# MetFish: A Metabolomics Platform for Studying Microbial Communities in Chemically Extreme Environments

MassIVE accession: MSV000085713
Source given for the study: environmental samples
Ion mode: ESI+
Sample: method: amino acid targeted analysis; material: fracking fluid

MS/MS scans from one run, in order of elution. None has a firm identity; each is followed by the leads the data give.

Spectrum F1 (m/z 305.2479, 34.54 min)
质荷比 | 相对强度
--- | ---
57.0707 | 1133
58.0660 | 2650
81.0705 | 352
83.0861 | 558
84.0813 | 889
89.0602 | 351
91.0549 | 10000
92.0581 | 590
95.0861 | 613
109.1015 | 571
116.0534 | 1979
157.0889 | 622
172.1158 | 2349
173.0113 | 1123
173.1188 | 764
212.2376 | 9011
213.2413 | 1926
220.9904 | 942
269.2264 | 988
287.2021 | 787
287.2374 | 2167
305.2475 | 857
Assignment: Likely formula C20H32O2 ([M+H]+, ion C20H33O2+).

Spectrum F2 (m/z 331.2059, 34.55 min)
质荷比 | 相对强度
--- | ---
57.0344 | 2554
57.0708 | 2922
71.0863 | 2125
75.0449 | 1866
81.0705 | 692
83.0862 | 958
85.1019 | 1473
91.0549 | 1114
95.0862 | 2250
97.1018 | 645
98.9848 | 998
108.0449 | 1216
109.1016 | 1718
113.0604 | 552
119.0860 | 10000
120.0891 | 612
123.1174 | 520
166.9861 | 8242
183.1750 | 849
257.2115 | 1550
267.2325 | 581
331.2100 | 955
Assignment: Tentative composition C16H31N2O3S+. The call may need more than this one scan.
Peak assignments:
- 57.0344: C3H5O+
- 57.0708: C4H9+
- 71.0863: C5H11+
- 75.0449: C3H7O2+
- 81.0705: C6H9+
- 83.0862: C6H11+
- 85.1019: C6H13+
- 91.0549: C7H7+
- 95.0862: C7H11+
- 97.1018: C7H13+
- 108.0449: C6H6NO+
- 109.1016: C8H13+
- 113.0604: C6H9O2+
- 119.0860: C9H11+
- 123.1174: C9H15+
- 183.1750: C12H23O+
- 257.2115: C15H29O3+ (CH2N2S lost)
- 331.2100: C16H31N2O3S+ precursor

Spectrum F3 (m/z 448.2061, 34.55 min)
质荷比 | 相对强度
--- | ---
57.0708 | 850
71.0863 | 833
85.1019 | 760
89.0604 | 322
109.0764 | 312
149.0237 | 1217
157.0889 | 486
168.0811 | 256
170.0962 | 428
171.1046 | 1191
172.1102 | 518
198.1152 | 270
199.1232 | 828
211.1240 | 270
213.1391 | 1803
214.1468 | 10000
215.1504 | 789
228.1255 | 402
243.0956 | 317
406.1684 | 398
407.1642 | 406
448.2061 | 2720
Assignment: By mass alone: 85.1019 C6H13+, 71.0863 C5H11+, 57.0708 C4H9+.
